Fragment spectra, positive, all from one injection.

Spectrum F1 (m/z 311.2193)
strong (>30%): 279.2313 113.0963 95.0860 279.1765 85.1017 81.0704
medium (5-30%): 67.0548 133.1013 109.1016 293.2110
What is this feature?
Fragments with one fitting formula: 113.0963 C7H13O+, 95.0860 C7H11+, 85.1017 C6H13+. The spectrum may be mixed. Retention 7.2 min. Energy setting: 40.

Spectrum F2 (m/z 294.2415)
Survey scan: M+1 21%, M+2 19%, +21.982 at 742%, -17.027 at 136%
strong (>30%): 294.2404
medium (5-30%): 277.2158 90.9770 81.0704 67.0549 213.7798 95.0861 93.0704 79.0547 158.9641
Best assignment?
Mass differences fit NH3 to 277.2158. Fragments with one fitting formula: 95.0861 C7H11+, 81.0704 C6H9+, 67.0549 C5H7+. Retention 7.2 min. Energy setting: 40.

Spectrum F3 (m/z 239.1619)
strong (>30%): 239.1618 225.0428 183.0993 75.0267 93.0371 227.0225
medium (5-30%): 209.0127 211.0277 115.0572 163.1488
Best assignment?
Likely siloxane background ion. A better scan would help confirm this. The spectrum may be mixed. Retention 7.2 min. Energy setting: 40.

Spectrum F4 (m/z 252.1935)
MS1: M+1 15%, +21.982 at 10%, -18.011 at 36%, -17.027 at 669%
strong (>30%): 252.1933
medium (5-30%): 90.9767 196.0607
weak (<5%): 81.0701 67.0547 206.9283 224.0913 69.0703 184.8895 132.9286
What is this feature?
Fragments with one fitting formula: 69.0703 C5H9+. Retention 7.2 min. Energy setting: 40.

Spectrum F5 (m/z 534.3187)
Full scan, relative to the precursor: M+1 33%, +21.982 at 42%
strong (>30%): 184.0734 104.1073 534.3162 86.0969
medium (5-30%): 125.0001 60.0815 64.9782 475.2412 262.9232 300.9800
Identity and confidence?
Tentatively the lipid PC 18:2 (C26H48NO8P, [M+H]+). Retention 7.2 min. Energy setting: 40.

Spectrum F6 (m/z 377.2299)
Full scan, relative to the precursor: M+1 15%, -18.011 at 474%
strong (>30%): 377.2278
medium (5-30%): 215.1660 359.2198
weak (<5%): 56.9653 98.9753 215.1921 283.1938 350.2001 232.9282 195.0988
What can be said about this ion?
Mass differences fit H2O to 359.2198. Retention 7.2 min. Energy setting: 40.

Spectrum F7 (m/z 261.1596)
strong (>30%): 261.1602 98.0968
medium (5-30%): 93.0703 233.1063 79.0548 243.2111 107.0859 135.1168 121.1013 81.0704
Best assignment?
Likely formula C15H20N2O2 ([M+H]+, ion C15H21N2O2+). The spectrum may be mixed. Retention 7.3 min. Energy setting: 40.

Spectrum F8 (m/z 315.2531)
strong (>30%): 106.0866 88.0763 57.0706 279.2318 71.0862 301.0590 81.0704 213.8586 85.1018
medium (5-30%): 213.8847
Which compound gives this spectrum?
Mass differences fit 2 H2O to 279.2318. Fragments with one fitting formula: 106.0866 C4H12NO2+, 88.0763 C4H10NO+, 57.0706 C4H9+. The spectrum may be mixed. Retention 7.2 min. Energy setting: 40.

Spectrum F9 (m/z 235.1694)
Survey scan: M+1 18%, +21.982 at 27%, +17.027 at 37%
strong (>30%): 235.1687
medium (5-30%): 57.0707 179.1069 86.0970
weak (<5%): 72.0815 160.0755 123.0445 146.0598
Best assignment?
Mass differences fit C4H8 to 179.1069. Fragments with one fitting formula: 86.0970 C5H12N+, 72.0815 C4H10N+, 57.0707 C4H9+. Retention 7.2 min. Energy setting: 40.

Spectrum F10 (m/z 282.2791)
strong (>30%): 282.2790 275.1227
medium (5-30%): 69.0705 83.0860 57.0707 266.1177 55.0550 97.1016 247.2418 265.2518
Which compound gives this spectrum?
Composition C18H36NO+; not identified further. The spectrum may be mixed. Retention 7.1 min. Energy setting: 40.

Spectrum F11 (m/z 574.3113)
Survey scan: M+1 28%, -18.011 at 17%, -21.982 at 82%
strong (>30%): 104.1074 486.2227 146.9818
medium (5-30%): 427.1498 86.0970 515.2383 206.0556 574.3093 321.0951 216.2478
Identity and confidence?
Mass differences fit C3H9N to 515.2383. Tentatively the lipid LPC 18:2;O2 (C26H50NO9P, [M+Na]+). Retention 7.3 min. Energy setting: 40.

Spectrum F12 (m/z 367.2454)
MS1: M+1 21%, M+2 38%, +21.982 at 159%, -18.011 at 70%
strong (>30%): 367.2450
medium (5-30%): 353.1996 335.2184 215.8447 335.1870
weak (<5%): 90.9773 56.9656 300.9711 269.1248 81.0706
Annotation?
Tentative composition C19H36NaO5+. This ion alone may not settle the call. Retention 7.2 min. Energy setting: 40.

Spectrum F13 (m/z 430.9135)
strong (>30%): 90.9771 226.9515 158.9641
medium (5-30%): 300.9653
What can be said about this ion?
Likely inorganic or metal-containing ion. The spectrum may be mixed. Retention 7.3 min. Energy setting: 40.

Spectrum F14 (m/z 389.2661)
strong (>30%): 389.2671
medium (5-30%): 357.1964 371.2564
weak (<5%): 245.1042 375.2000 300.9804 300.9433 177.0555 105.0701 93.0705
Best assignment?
Mass differences fit H2O to 371.2564. Fragments with one fitting formula: 105.0701 C8H9+, 93.0705 C7H9+. The spectrum may be mixed. Retention 7.2 min. Energy setting: 40.

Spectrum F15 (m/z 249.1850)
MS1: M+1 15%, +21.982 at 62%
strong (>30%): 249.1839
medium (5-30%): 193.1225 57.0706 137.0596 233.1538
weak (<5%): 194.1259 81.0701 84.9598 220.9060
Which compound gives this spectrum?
Mass differences fit C4H8 to 193.1225. Fragments with one fitting formula: 81.0701 C6H9+, 57.0706 C4H9+. Tentative formulas, best first: C16H25O2+ (75% of fragment height). Retention 7.3 min. Energy setting: 40.

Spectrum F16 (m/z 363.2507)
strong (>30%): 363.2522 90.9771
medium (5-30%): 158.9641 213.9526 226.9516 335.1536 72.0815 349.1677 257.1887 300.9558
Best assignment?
Fragments with one fitting formula: 72.0815 C4H10N+. The spectrum may be mixed. Retention 7.2 min. Energy setting: 40.

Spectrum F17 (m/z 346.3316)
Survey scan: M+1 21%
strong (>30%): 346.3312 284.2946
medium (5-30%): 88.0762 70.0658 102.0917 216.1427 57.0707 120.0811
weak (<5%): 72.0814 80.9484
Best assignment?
Tentatively 2-[2-(2-hydroxyethoxy)ethyl-tetradecylamino]ethanol, CCCCCCCCCCCCCCN(CCO)CCOCCO or a related isomer (C20H43NO3, [M+H]+). Retention 7.2 min. Energy setting: 40.
Possible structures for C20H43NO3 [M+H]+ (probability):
- 0.50 2-[2-(2-hydroxyethoxy)ethyl-tetradecylamino]ethanol, CCCCCCCCCCCCCCN(CCO)CCOCCO
- 0.50 not listed

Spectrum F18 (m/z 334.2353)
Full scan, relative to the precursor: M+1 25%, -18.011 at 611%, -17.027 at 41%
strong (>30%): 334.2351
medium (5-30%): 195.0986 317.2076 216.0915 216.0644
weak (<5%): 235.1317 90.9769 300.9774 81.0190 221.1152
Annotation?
Tentative composition C18H33NNaO3+. A better scan would help confirm this. Retention 7.2 min. Energy setting: 40.

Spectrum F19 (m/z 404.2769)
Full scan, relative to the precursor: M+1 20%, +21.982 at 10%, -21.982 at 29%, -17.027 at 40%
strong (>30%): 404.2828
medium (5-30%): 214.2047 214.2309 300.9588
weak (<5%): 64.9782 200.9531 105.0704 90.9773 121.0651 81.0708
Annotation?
Fragments with one fitting formula: 121.0651 C8H9O+, 105.0704 C8H9+, 81.0708 C6H9+. Retention 7.2 min. Energy setting: 40.

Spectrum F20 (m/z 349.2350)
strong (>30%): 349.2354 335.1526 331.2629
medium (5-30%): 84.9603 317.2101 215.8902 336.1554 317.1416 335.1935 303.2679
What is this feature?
Mass differences fit CH4O to 317.2101. Tentative composition C19H34NaO4+. The spectrum may be mixed. Retention 7.2 min. Energy setting: 40.

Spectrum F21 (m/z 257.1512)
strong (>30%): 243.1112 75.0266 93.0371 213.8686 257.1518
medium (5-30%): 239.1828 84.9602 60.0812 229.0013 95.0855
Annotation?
Composition C15H22NaO2+; not identified further. This ion alone may not settle the call. The spectrum may be mixed. Retention 7.2 min. Energy setting: 40.

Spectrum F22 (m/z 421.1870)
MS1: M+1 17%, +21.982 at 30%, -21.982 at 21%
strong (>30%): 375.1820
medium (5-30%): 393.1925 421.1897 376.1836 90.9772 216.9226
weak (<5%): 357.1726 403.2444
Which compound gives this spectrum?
Mass differences fit CO to 393.1925, CH2O2 to 375.1820. Tentative composition C15H29N6O6S+. The call may need more than this one scan. Retention 7.2 min. Energy setting: 40.
Possible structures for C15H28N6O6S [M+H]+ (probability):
- 0.16 Arg-Asp-Met, CSCCC(NC(=O)C(CC(=O)O)NC(=O)C(N)CCCN=C(N)N)C(=O)O
- 0.84 not listed

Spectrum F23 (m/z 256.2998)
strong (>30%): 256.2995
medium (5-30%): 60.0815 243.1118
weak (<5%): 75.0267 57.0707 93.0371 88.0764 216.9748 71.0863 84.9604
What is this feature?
Composition C17H38N+; not identified further. The spectrum may be mixed. Retention 7.2 min. Energy setting: 40.

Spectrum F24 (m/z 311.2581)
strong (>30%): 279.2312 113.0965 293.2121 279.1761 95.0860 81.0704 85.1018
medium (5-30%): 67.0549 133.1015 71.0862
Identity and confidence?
Composition C19H35O3+; not identified further. The spectrum may be mixed. Retention 7.2 min. Energy setting: 40.

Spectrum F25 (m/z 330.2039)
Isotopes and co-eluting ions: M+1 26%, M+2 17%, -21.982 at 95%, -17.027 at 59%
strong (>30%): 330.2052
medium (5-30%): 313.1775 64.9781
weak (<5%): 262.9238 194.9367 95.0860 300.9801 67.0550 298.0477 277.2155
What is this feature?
Mass differences fit NH3 to 313.1775. Tentative composition C18H29NNaO3+. This ion alone may not settle the call. Retention 7.1 min. Energy setting: 40.

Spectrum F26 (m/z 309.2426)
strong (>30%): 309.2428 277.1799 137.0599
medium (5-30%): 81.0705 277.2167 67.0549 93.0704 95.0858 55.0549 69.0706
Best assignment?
Mass differences fit CH4O to 277.2167. Fragments with one fitting formula: 93.0704 C7H9+, 81.0705 C6H9+, 67.0549 C5H7+. The spectrum may be mixed. Retention 7.2 min. Energy setting: 40.

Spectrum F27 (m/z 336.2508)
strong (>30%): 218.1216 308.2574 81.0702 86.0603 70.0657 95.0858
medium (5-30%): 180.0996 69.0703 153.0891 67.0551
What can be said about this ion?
Mass differences fit CO to 308.2574. Composition C18H35NNaO3+; not identified further. This ion alone may not settle the call. The spectrum may be mixed. Retention 7.2 min. Energy setting: 40.

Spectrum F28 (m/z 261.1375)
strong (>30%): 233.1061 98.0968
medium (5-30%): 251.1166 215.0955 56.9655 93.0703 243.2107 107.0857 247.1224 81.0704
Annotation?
Mass differences fit C2H4 to 233.1061. Fragments with one fitting formula: 107.0857 C8H11+, 98.0968 C6H12N+, 93.0703 C7H9+. The spectrum may be mixed. Retention 7.2 min. Energy setting: 40.

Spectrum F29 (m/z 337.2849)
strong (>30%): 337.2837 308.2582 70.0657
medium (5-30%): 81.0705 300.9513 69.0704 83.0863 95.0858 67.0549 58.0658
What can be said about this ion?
Tentative composition C20H37N2O2+. The spectrum may be mixed. Retention 7.1 min. Energy setting: 40.

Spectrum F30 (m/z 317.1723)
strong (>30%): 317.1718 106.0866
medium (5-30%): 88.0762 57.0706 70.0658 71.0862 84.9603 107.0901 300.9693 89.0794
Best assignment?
Fragments with one fitting formula: 106.0866 C4H12NO2+, 88.0762 C4H10NO+, 57.0706 C4H9+. The spectrum may be mixed. Retention 7.2 min. Energy setting: 40.

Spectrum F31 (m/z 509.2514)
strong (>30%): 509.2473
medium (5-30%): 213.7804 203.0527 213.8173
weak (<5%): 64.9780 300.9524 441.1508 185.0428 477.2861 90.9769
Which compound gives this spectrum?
Unassigned. The spectrum may be mixed. Retention 7.2 min. Energy setting: 40.

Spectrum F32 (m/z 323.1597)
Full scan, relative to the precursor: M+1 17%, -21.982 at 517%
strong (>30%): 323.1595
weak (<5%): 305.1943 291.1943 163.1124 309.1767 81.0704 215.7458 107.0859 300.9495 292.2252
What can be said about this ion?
Tentative composition C16H23N2O5+. The call may need more than this one scan. Retention 7.2 min. Energy setting: 40.

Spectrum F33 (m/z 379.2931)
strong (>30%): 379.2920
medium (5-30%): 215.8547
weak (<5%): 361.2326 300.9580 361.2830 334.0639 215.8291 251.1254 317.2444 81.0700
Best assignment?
Fragments with one fitting formula: 81.0700 C6H9+. The spectrum may be mixed. Retention 7.2 min. Energy setting: 40.

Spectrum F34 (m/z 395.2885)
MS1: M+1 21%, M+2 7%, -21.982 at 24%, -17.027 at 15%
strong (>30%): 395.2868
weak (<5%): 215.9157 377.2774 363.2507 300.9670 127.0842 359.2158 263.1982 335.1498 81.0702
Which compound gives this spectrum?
Composition C20H40N2NaO4+; not identified further. This ion alone may not settle the call. Retention 7.2 min. Energy setting: 40.

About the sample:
Sample origin: Triticum aestivum
Instrument: Thermo Q Exactive HF-X Orbitrap
Material: grain
Method: positive polarity, C18
Strain: Zhoumai 22
Extract: 80% methanol
Sample metadata: sample source: wheat grains; cultivar: ZM22
Title: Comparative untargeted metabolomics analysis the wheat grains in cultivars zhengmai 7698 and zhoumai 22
